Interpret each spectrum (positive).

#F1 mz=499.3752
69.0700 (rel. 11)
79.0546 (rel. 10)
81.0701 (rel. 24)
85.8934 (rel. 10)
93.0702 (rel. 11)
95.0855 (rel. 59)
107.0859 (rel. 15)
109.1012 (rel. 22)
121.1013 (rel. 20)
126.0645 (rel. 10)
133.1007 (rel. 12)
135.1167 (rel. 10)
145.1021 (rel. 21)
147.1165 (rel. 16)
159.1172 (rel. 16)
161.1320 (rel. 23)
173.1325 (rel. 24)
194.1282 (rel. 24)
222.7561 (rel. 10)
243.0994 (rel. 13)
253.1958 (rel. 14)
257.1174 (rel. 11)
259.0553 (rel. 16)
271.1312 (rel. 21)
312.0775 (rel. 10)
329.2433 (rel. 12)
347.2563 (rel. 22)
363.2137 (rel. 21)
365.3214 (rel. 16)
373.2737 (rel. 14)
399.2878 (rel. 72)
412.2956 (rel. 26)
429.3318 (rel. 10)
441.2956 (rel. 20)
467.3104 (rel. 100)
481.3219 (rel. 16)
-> Ion formula probably C30H52NaO4+. (p = 0.64). Elutes at 8.1 min.
Assigned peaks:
  69.0700: C5H9+
  79.0546: C6H7+
  81.0701: C6H9+
  93.0702: C7H9+
  95.0855: C7H11+
  107.0859: C8H11+
  109.1012: C8H13+
  133.1007: C10H13+
  135.1167: C10H15+
  145.1021: C11H13+
  147.1165: C11H15+
  159.1172: C12H15+
  161.1320: C12H17+
  173.1325: C13H17+
  243.0994: C13H16NaO3+
  253.1958: C19H25+
  271.1312: C15H20NaO3+
  347.2563: C20H36NaO3+
  373.2737: C24H37O3+
  399.2878: C24H40NaO3+
  412.2956: C25H41NaO3+•

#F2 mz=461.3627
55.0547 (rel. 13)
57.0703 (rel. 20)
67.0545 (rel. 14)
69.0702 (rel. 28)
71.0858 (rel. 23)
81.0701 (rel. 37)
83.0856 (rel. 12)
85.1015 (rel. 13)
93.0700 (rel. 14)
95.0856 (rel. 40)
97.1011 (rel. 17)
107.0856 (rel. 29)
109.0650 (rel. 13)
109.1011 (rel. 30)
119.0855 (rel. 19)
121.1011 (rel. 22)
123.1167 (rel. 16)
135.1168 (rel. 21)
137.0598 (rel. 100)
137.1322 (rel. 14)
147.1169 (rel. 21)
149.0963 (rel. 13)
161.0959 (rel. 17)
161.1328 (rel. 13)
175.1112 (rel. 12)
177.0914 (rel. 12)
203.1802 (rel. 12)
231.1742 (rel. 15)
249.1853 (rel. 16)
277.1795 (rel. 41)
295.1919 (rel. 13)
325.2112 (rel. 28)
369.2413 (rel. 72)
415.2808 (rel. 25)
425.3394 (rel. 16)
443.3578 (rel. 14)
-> The ion is C29H49O4+. This scan alone may not settle the call. (p = 0.95). Elutes at 8.1 min.
Assigned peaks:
  55.0547: C4H7+
  57.0703: C4H9+
  67.0545: C5H7+
  69.0702: C5H9+
  71.0858: C5H11+
  81.0701: C6H9+
  83.0856: C6H11+
  85.1015: C6H13+
  93.0700: C7H9+
  95.0856: C7H11+
  97.1011: C7H13+
  107.0856: C8H11+
  109.0650: C7H9O+
  109.1011: C8H13+
  119.0855: C9H11+
  123.1167: C9H15+
  135.1168: C10H15+
  137.0598: C8H9O2+
  137.1322: C10H17+
  147.1169: C11H15+
  149.0963: C10H13O+
  161.0959: C11H13O+
  161.1328: C12H17+
  175.1112: C12H15O+
  177.0914: C11H13O2+
  203.1802: C15H23+
  231.1742: C16H23O+
  249.1853: C16H25O2+
  277.1795: C17H25O3+

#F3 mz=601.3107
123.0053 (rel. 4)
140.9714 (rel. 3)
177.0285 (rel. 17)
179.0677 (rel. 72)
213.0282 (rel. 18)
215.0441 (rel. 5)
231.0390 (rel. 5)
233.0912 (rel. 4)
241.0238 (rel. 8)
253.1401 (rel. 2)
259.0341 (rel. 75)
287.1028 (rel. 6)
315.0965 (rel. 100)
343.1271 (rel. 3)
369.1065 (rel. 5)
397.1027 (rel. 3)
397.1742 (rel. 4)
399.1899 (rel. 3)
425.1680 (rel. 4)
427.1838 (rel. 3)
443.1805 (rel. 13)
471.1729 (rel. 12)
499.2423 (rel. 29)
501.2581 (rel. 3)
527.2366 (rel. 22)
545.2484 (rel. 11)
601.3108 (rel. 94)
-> Ion C28H51NaO10P+, likely [M+Na]+ of C28H51O10P; structure open. (p = 0.82). Elutes at 8.0 min.
Assigned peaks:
  177.0285: C4H11NaO4P+
  179.0677: C8H12NaO3+
  213.0282: C7H11NaO4P+
  215.0441: C7H13NaO4P+
  231.0390: C7H13NaO5P+
  233.0912: C8H19NaO4P+
  241.0238: C8H11NaO5P+
  259.0341: C8H13NaO6P+
  287.1028: C11H21NaO5P+
  315.0965: C12H21NaO6P+
  369.1065: C15H23NaO7P+
  443.1805: C19H33NaO8P+
  499.2423: C23H41NaO8P+
  527.2366: C24H41NaO9P+ (loss of C4H10O)
  545.2484: C24H43NaO10P+ (loss of C4H8)
  601.3108: C28H51NaO10P+ precursor

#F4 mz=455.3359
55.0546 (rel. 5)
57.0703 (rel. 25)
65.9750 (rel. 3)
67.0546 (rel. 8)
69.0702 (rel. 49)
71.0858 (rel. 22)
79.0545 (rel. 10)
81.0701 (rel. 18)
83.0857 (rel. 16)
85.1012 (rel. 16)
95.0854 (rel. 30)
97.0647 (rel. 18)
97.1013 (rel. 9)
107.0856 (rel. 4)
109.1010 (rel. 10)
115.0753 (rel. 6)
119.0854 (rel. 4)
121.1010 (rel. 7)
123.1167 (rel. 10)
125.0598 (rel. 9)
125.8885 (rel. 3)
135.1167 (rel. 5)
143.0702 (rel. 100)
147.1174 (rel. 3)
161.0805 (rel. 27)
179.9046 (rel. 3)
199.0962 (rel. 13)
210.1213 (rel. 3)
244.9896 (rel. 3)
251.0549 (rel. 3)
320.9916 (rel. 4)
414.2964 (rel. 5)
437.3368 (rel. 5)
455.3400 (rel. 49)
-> Ion formula probably C24H48NaO6+. Another ion of the same compound would help confirm this. (p = 0.63). Elutes at 8.2 min.
Assigned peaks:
  55.0546: C4H7+
  57.0703: C4H9+
  67.0546: C5H7+
  69.0702: C5H9+
  71.0858: C5H11+
  79.0545: C6H7+
  81.0701: C6H9+
  83.0857: C6H11+
  85.1012: C6H13+
  95.0854: C7H11+
  97.0647: C6H9O+
  97.1013: C7H13+
  107.0856: C8H11+
  109.1010: C8H13+
  115.0753: C6H11O2+
  119.0854: C9H11+
  123.1167: C9H15+
  125.0598: C7H9O2+
  135.1167: C10H15+
  143.0702: C7H11O3+
  161.0805: C7H13O4+
  199.0962: C10H15O4+

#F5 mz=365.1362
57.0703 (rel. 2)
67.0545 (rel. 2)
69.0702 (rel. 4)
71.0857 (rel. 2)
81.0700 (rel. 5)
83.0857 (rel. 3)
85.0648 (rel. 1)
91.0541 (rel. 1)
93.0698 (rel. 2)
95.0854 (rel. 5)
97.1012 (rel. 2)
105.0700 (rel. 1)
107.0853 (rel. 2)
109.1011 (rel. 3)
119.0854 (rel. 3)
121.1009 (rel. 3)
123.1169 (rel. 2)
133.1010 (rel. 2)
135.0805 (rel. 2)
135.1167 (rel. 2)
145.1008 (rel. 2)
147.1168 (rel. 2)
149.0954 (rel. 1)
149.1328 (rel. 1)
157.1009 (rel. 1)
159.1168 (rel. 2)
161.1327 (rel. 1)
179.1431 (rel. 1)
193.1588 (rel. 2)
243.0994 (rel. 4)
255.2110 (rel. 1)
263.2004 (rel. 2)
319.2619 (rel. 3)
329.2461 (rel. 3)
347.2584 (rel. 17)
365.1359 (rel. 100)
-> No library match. No confident formula. Fragments with one fitting formula: 161.1327 C12H17+, 159.1168 C12H15+, 157.1009 C12H13+, 149.1328 C11H17+, 147.1168 C11H15+, 145.1008 C11H13+, 135.1167 C10H15+, 135.0805 C9H11O+, 133.1010 C10H13+, 123.1169 C9H15+, 119.0854 C9H11+, 109.1011 C8H13+, 107.0853 C8H11+, 105.0700 C8H9+, 97.1012 C7H13+, 95.0854 C7H11+, 93.0698 C7H9+, 91.0541 C7H7+, 85.0648 C5H9O+, 83.0857 C6H11+, 81.0700 C6H9+, 71.0857 C5H11+, 69.0702 C5H9+, 67.0545 C5H7+, 57.0703 C4H9+. Elutes at 7.9 min.

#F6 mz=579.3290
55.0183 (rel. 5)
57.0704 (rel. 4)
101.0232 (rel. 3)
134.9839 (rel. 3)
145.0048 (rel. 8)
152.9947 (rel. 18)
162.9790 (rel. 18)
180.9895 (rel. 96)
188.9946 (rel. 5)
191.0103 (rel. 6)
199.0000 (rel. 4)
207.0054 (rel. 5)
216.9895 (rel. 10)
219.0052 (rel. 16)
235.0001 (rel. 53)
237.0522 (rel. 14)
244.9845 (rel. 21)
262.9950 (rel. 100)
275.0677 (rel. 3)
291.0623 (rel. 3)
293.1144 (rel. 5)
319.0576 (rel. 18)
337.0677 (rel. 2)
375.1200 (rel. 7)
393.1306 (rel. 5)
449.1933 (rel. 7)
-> Ion formula probably C28H52O10P+. (p = 0.67). Elutes at 8.1 min.
Assigned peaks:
  55.0183: C3H3O+
  145.0048: C5H6O3P+
  152.9947: C3H6O5P+
  162.9790: C4H4O5P+
  180.9895: C4H6O6P+
  188.9946: C6H6O5P+
  191.0103: C6H8O5P+
  199.0000: C4H8O7P+
  207.0054: C6H8O6P+
  216.9895: C7H6O6P+
  219.0052: C7H8O6P+
  235.0001: C7H8O7P+
  237.0522: C8H14O6P+
  244.9845: C8H6O7P+
  262.9950: C8H8O8P+
  293.1144: C12H22O6P+
  393.1306: C16H26O9P+
  449.1933: C20H34O9P+

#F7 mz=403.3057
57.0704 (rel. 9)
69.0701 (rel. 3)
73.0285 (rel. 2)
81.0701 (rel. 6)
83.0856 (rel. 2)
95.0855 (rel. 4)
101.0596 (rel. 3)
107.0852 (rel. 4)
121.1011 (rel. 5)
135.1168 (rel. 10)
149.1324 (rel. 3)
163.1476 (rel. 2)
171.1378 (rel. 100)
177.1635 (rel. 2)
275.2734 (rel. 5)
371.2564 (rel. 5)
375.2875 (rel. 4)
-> Ion C22H43O6+, likely [M+H]+ of C22H42O6; structure open. (p = 0.86). Elutes at 8.0 min.
Assigned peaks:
  57.0704: C4H9+
  81.0701: C6H9+
  107.0852: C8H11+
  135.1168: C10H15+
  171.1378: C10H19O2+
  275.2734: C20H35+
Candidates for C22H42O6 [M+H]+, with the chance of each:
  0.24 Triethylene glycol bis(2-ethylhexanoate), CCCCC(CC)C(=O)OCCOCCOCCOC(=O)C(CC)CCCC
  0.08 Span 40, CCCCCCCCCCCCCCCC(=O)OCC(O)C1OCC(O)C1O
  0.04 CCCCC(CC)C(=O)OC(C)OCCOC(C)OC(=O)C(CC)CCCC
  0.64 none of these

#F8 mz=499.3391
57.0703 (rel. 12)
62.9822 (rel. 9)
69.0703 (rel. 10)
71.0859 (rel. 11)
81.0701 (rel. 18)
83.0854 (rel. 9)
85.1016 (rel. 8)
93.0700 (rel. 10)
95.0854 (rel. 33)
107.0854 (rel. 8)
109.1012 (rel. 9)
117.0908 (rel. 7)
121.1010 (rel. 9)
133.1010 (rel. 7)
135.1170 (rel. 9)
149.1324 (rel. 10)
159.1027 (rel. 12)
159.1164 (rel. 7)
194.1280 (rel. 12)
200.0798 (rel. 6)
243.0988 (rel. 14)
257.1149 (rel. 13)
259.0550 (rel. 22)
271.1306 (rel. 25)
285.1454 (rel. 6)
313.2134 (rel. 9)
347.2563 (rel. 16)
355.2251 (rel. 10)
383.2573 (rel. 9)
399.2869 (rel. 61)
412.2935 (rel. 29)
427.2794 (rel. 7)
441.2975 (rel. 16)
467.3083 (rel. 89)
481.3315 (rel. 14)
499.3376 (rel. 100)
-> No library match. No confident formula. Fragments with one fitting formula: 159.1164 C12H15+, 149.1324 C11H17+, 135.1170 C10H15+, 133.1010 C10H13+, 117.0908 C6H13O2+, 109.1012 C8H13+, 107.0854 C8H11+, 95.0854 C7H11+, 93.0700 C7H9+, 85.1016 C6H13+, 83.0854 C6H11+, 81.0701 C6H9+, 71.0859 C5H11+, 69.0703 C5H9+, 57.0703 C4H9+. Elutes at 8.0 min.

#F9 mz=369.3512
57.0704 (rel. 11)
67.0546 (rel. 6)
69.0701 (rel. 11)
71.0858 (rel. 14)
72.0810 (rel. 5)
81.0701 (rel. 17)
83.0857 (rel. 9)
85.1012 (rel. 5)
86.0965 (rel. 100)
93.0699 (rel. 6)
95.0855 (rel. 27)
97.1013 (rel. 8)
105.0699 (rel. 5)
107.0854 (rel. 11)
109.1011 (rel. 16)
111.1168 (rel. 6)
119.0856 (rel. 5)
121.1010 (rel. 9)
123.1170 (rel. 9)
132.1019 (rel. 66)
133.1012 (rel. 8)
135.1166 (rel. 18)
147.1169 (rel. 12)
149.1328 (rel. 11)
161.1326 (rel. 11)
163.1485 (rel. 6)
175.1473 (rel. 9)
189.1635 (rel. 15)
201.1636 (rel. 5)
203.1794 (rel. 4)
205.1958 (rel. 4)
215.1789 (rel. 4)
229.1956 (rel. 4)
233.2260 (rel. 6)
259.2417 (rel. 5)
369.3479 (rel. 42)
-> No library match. No confident formula. Fragments with one fitting formula: 163.1485 C12H19+, 161.1326 C12H17+, 149.1328 C11H17+, 147.1169 C11H15+, 135.1166 C10H15+, 133.1012 C10H13+, 132.1019 C6H14NO2+, 123.1170 C9H15+, 111.1168 C8H15+, 109.1011 C8H13+, 107.0854 C8H11+, 97.1013 C7H13+, 95.0855 C7H11+, 93.0699 C7H9+, 86.0965 C5H12N+, 83.0857 C6H11+, 81.0701 C6H9+, 72.0810 C4H10N+, 71.0858 C5H11+, 69.0701 C5H9+, 67.0546 C5H7+. Often a marker: 86.0965 (leucine or isoleucine immonium); isomers are possible. Elutes at 8.2 min.

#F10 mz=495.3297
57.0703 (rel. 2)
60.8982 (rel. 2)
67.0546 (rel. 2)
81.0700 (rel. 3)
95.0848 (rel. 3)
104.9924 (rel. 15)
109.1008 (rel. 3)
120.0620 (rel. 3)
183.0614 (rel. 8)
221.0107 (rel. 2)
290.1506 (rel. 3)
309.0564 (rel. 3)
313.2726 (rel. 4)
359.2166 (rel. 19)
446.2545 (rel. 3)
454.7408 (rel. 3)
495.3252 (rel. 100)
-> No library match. No confident formula. Fragments with one fitting formula: 109.1008 C8H13+, 81.0700 C6H9+, 67.0546 C5H7+, 57.0703 C4H9+. Elutes at 8.1 min.

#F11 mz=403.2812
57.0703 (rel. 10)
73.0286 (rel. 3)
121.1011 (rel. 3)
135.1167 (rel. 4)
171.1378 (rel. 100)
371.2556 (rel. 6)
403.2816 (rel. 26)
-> Ion C23H40NaO4+, likely [M+Na]+ of C23H40O4; structure open. This scan alone may not settle the call. (p = 0.87). Elutes at 8.0 min.
Assigned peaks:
  57.0703: C4H9+
  135.1167: C10H15+
  171.1378: C10H19O2+
  371.2556: C22H36NaO3+ (loss of CH4O)
  403.2816: C23H40NaO4+ precursor

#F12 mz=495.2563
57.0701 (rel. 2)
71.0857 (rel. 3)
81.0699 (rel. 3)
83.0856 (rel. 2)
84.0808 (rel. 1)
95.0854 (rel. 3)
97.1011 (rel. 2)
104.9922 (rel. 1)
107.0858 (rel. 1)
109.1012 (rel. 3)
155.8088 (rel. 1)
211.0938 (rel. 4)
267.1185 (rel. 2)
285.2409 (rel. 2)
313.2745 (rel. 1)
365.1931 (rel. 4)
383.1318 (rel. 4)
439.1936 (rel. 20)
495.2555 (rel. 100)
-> Ion C24H40NaO9+, likely [M+Na]+ of C24H40O9; structure open. Another ion of the same compound would help confirm this. (p = 0.76). Elutes at 7.9 min.
Assigned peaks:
  57.0701: C4H9+
  71.0857: C5H11+
  81.0699: C6H9+
  83.0856: C6H11+
  95.0854: C7H11+
  97.1011: C7H13+
  107.0858: C8H11+
  109.1012: C8H13+
  211.0938: C9H16NaO4+
  313.2745: C19H37O3+
  365.1931: C18H30NaO6+
  383.1318: C16H24NaO9+
  439.1936: C20H32NaO9+ (loss of C4H8)
  495.2555: C24H40NaO9+ precursor

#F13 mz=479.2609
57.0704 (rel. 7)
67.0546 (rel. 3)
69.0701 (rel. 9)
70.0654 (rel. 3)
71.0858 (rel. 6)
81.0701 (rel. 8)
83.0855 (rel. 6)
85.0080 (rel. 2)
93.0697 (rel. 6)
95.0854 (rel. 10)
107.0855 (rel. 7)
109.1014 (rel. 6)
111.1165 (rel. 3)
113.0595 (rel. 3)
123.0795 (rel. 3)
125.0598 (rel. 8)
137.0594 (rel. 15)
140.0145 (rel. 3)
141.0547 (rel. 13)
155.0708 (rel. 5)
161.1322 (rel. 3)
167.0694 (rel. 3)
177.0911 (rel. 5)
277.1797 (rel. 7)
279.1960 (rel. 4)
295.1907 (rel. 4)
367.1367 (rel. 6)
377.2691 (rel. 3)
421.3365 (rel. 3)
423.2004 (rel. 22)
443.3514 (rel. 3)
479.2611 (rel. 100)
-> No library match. No confident formula. Fragments with one fitting formula: 161.1322 C12H17+, 141.0547 C7H9O3+, 125.0598 C7H9O2+, 113.0595 C6H9O2+, 111.1165 C8H15+, 109.1014 C8H13+, 107.0855 C8H11+, 95.0854 C7H11+, 93.0697 C7H9+, 83.0855 C6H11+, 81.0701 C6H9+, 71.0858 C5H11+, 70.0654 C4H8N+, 69.0701 C5H9+, 67.0546 C5H7+, 57.0704 C4H9+. Often a marker: 70.0654 (proline immonium); isomers are possible. Elutes at 8.1 min.

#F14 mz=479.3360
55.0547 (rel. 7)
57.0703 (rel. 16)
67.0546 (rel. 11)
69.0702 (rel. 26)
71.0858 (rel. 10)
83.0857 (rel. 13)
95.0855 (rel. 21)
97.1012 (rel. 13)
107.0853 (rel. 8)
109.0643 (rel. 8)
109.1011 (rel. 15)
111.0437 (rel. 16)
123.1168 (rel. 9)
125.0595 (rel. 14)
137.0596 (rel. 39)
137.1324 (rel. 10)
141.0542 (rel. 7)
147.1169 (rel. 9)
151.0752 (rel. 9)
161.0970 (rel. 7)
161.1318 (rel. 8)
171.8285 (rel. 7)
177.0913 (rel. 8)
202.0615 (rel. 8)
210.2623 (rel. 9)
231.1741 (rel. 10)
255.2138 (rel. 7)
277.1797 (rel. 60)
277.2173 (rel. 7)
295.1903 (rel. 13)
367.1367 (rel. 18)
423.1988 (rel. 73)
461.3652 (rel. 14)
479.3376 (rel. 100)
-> Ion formula probably C28H47O6+. This scan alone may not settle the call. (p = 0.73). Elutes at 8.1 min.
Assigned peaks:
  55.0547: C4H7+
  57.0703: C4H9+
  67.0546: C5H7+
  69.0702: C5H9+
  71.0858: C5H11+
  83.0857: C6H11+
  95.0855: C7H11+
  97.1012: C7H13+
  107.0853: C8H11+
  109.0643: C7H9O+
  109.1011: C8H13+
  111.0437: C6H7O2+
  123.1168: C9H15+
  125.0595: C7H9O2+
  137.0596: C8H9O2+
  137.1324: C10H17+
  141.0542: C7H9O3+
  147.1169: C11H15+
  151.0752: C9H11O2+
  161.0970: C11H13O+
  161.1318: C12H17+
  177.0913: C11H13O2+
  202.0615: C12H10O3+•
  231.1741: C16H23O+
  277.1797: C17H25O3+
  295.1903: C17H27O4+
  479.3376: C28H47O6+ precursor

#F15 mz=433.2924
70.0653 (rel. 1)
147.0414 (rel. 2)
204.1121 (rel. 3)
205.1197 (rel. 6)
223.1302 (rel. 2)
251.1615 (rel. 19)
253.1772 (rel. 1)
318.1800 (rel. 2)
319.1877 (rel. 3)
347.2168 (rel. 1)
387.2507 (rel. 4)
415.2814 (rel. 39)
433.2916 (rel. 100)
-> Ion C24H42NaO5+, likely [M+Na]+ of C24H42O5; structure open. (p = 0.77). Elutes at 7.9 min.
Assigned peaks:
  147.0414: C7H8NaO2+
  205.1197: C11H18NaO2+
  223.1302: C11H20NaO3+
  251.1615: C13H24NaO3+
  319.1877: C17H28NaO4+
  387.2507: C22H36NaO4+ (loss of C2H6O)
  415.2814: C24H40NaO4+ (loss of H2O)
  433.2916: C24H42NaO5+ precursor

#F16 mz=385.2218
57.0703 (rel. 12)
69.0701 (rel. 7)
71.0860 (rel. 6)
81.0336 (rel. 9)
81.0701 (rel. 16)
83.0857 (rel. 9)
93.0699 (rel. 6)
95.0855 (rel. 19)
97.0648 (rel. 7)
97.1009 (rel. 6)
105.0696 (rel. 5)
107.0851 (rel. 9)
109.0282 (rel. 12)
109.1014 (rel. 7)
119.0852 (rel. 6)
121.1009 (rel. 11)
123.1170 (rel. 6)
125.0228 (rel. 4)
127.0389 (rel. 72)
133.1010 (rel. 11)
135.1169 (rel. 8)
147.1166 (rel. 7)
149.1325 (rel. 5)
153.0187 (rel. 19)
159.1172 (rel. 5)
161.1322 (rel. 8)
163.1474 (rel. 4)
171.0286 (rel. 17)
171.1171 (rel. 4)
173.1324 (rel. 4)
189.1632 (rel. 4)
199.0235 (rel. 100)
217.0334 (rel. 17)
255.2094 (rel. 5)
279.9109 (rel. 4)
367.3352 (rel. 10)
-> Ion C20H33O7+, likely [M+H]+ of C20H32O7; structure open. (p = 0.86). Elutes at 8.1 min.
Assigned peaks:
  57.0703: C4H9+
  69.0701: C5H9+
  71.0860: C5H11+
  81.0336: C5H5O+
  81.0701: C6H9+
  83.0857: C6H11+
  93.0699: C7H9+
  95.0855: C7H11+
  97.0648: C6H9O+
  97.1009: C7H13+
  105.0696: C8H9+
  107.0851: C8H11+
  109.0282: C6H5O2+
  109.1014: C8H13+
  119.0852: C9H11+
  123.1170: C9H15+
  125.0228: C6H5O3+
  127.0389: C6H7O3+
  133.1010: C10H13+
  135.1169: C10H15+
  147.1166: C11H15+
  149.1325: C11H17+
  153.0187: C7H5O4+
  159.1172: C12H15+
  161.1322: C12H17+
  163.1474: C12H19+
  171.0286: C7H7O5+
  171.1171: C13H15+
  199.0235: C8H7O6+
  217.0334: C8H9O7+

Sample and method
Source given for the study: environmental samples
Acquired on: Q Exactive
Sample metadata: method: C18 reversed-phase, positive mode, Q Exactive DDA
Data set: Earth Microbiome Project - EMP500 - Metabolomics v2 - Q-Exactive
